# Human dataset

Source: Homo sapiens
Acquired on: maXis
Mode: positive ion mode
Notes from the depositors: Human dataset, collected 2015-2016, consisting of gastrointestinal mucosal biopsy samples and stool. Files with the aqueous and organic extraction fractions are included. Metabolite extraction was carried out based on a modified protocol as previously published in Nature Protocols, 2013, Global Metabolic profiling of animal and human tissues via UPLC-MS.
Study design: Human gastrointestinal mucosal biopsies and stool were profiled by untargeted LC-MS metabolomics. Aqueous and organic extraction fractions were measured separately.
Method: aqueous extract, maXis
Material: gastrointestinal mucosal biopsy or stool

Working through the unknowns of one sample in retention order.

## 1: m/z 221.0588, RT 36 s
221.056, 13 C10H10ClN4+ precursor
205.935, 7
198.994, 7
198.932, 7
187.092, 9
186.090, 100 C10H10N4+•
185.080, 68
184.077, 11
181.938, 7
170.068, 9
169.063, 22 C10H7N3+•
168.055, 12
165.025, 8
161.833, 7
159.080, 8
158.054, 9
157.073, 10
146.069, 7
145.001, 8
142.043, 8
133.062, 8
132.062, 11
120.043, 7
116.041, 9
110.071, 7
109.074, 7
108.068, 84 C6H8N2+•
107.059, 35
Best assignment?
C10H10ClN4+; most likely C10H9ClN4 as [M+H]+. No structure assigned. A better scan would help confirm this. Estimated probability 0.76.

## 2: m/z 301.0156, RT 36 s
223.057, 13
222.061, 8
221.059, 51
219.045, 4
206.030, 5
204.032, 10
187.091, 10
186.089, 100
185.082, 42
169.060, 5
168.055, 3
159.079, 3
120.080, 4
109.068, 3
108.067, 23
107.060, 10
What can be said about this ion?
Losses from the precursor: SO3 to 221.059. Ranked ion formulas (unconfirmed): C10H10ClN4O3S+, score 0.09.

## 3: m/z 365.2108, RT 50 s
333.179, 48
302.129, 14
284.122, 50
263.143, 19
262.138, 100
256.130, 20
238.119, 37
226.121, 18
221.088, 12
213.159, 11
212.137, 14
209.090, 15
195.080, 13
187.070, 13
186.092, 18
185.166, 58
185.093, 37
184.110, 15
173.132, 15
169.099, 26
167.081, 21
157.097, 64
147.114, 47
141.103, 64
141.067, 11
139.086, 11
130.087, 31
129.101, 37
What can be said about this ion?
Fragments with one fitting formula: 173.132 C13H17+, 141.103 C7H13N2O+, 130.087 C6H12NO2+.

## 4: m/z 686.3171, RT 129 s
686.316, 49 C29H48N7O10S+ precursor
675.971, 15
666.999, 10
657.988, 9
623.037, 11
622.019, 22
603.003, 11
602.020, 25
582.013, 10
540.000, 24
528.676, 10
520.009, 12
477.986, 11
476.005, 13
455.834, 11
449.200, 10
399.246, 37
398.348, 11 C21H44N5O2+
398.240, 100
393.976, 10
306.098, 11
301.191, 24 C18H25N2O2+
283.184, 9 C15H27N2OS+
270.011, 10
266.157, 10
244.166, 49
207.069, 10
155.081, 17 C7H11N2O2+
What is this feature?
C29H48N7O10S+; most likely C29H47N7O10S as [M+H]+. No structure assigned. A better scan would help confirm this. Estimated probability 0.86.
Structure candidates for C29H47N7O10S [M+H]+, most likely first: CSCCC(NC(C)=O)C(=O)NC(CC(=O)O)C(=O)N1CCCC1C(=O)NCC(=O)N1CCCC1C(=O)NC(CCCCN)C(=O)O (in silico) (0.17) | other (0.83)

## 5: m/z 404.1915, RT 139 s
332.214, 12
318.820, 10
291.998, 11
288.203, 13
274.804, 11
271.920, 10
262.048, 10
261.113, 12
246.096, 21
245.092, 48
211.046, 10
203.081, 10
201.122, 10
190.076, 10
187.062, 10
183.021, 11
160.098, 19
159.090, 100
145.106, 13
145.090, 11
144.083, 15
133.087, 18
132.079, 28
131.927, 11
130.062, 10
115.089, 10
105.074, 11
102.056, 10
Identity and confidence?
Best ion formula, uncertain: C19H26N5O5+. A better scan would help confirm this.

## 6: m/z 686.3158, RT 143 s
686.316, 54 C29H48N7O10S+ precursor
622.024, 8
602.018, 8
601.334, 4
519.991, 5
513.257, 4
477.967, 4
401.245, 4
399.242, 19
398.239, 100
380.235, 4
343.201, 4
302.190, 10
301.187, 33 C13H25N4O4+
289.087, 4
283.166, 4
270.143, 6 C12H20N3O4+
270.113, 4
252.109, 4
245.169, 5
244.167, 46
228.163, 4
226.154, 14 C11H20N3O2+
213.087, 4
174.059, 7 C7H12NO2S+
155.081, 10 C7H11N2O2+
130.086, 5 C6H12NO2+
129.101, 4
Annotation?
C29H48N7O10S+; most likely C29H47N7O10S as [M+H]+. No structure assigned. Class: Polypeptides. Estimated probability 0.89.
Structure candidates for C29H47N7O10S [M+H]+, most likely first: CSCCC(NC(C)=O)C(=O)NC(CC(=O)O)C(=O)N1CCCC1C(=O)NCC(=O)N1CCCC1C(=O)NC(CCCCN)C(=O)O (in silico) (0.21) | other (0.79)

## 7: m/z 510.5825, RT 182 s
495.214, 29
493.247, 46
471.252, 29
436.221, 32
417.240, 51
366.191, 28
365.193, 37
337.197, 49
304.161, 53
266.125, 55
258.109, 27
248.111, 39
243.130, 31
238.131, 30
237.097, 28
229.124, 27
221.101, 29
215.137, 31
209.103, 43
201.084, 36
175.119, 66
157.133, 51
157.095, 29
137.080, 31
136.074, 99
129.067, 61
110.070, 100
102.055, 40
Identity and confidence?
Fragments with one fitting formula: 102.055 C4H8NO2+.

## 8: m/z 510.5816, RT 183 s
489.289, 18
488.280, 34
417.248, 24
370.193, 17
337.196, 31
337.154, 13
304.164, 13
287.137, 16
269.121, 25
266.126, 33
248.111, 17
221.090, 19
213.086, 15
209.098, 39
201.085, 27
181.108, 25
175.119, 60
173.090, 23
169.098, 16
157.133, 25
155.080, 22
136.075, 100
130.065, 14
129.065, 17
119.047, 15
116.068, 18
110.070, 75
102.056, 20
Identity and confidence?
Fragments with one fitting formula: 130.065 C9H8N+, 110.070 C5H8N3+.

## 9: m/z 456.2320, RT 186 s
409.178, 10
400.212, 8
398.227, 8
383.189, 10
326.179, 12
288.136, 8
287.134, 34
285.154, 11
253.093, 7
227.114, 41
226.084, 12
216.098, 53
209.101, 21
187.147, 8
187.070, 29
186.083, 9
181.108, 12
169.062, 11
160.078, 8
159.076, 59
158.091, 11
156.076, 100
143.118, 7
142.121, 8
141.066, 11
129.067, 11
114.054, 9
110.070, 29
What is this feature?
Fragments with one fitting formula: 159.076 C6H11N2O3+, 156.076 C6H10N3O2+, 143.118 C7H15N2O+.

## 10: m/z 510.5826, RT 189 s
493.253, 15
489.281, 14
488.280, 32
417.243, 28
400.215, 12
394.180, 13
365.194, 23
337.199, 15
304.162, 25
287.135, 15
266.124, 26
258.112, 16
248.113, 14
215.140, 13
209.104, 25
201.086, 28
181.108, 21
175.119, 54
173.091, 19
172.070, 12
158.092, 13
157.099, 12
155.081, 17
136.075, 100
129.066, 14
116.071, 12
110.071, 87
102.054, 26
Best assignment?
Fragments with one fitting formula: 172.070 C6H10N3O3+, 116.071 C5H10NO2+, 102.054 C4H8NO2+.

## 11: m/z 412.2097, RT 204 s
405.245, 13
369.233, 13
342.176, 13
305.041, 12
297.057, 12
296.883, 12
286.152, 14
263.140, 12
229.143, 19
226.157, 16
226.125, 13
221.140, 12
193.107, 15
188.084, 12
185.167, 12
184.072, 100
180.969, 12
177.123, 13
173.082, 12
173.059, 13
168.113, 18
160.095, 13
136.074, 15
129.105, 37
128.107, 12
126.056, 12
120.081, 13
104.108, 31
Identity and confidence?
Fragments with one fitting formula: 128.107 C7H14NO+, 120.081 C8H10N+, 104.108 C5H14NO+.

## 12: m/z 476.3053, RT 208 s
460.194, 12
459.280, 17 C20H43O11+ loss of NH3
310.142, 12
274.123, 21
272.128, 12
231.098, 12
226.119, 12 C12H18O4+•
223.153, 13 C10H23O5+
221.140, 22 C13H19NO2+•
216.114, 13 C14H16O2+•
215.135, 14
201.125, 11
188.070, 12 C11H10NO2+
186.088, 17
179.131, 13 C11H17NO+•
178.114, 19
177.111, 57 C8H17O4+
172.111, 19 C12H14N+
159.090, 14
136.075, 18
134.090, 22
133.085, 100 C6H13O3+
132.082, 20
130.065, 15
129.102, 15
110.073, 16
104.053, 11
102.053, 14
What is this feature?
Best ion formula, uncertain: C20H46NO11+. Estimated probability 0.63.

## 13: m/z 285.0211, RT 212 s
285.023, 3 C10H10ClN4O2S+ precursor
219.046, 3
158.007, 4
157.014, 9
156.011, 100 C6H6NO2S+ (piece *S(=O)(=O)c1ccc(N)cc1)
132.014, 10
130.015, 16
110.062, 5
109.047, 6
108.044, 96 C6H6NO+ loss of C4H4ClN3OS
93.051, 4
92.048, 12 C6H6N+ (piece *c1ccc(N)cc1)
What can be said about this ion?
[M+H]+ of C10H9ClN4O2S, probably Sulfachloropyridazine, Nc1ccc(S(=O)(=O)Nc2ccc(Cl)nn2)cc1. Class: Benzene and substituted derivatives. Estimated probability 0.76.
Structure candidates for C10H9ClN4O2S [M+H]+, most likely first: Sulfachloropyridazine, Nc1ccc(S(=O)(=O)Nc2ccc(Cl)nn2)cc1 (0.76) | Sulfaclozine, Nc1ccc(S(=O)(=O)Nc2cncc(Cl)n2)cc1 (0.04) | other (0.20)

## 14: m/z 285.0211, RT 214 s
158.008, 4
157.015, 6
156.011, 100 C6H6NO2S+ (piece *S(=O)(=O)c1ccc(N)cc1)
132.014, 6
130.017, 15 C4H5ClN3+ (piece *Nc1ccc(Cl)nn1)
109.047, 7
108.044, 83 C6H6NO+ loss of C4H4ClN3OS
93.053, 3
92.049, 16 C6H6N+ (piece *c1ccc(N)cc1)
Annotation?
[M+H]+ of C10H9ClN4O2S, probably Sulfachloropyridazine, Nc1ccc(S(=O)(=O)Nc2ccc(Cl)nn2)cc1. Class: Benzene and substituted derivatives. Estimated probability 0.78.
Structure candidates for C10H9ClN4O2S [M+H]+, most likely first: Sulfachloropyridazine, Nc1ccc(S(=O)(=O)Nc2ccc(Cl)nn2)cc1 (0.78) | Sulfaclozine, Nc1ccc(S(=O)(=O)Nc2cncc(Cl)n2)cc1 (0.04) | other (0.18)

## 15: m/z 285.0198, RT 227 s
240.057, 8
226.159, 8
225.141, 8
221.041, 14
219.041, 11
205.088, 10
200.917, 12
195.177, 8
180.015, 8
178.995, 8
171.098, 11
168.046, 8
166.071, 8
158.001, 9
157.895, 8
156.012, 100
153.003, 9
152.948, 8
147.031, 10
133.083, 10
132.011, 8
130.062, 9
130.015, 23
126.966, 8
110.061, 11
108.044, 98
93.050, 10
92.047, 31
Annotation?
The ion is C10H10ClN4O2S+.
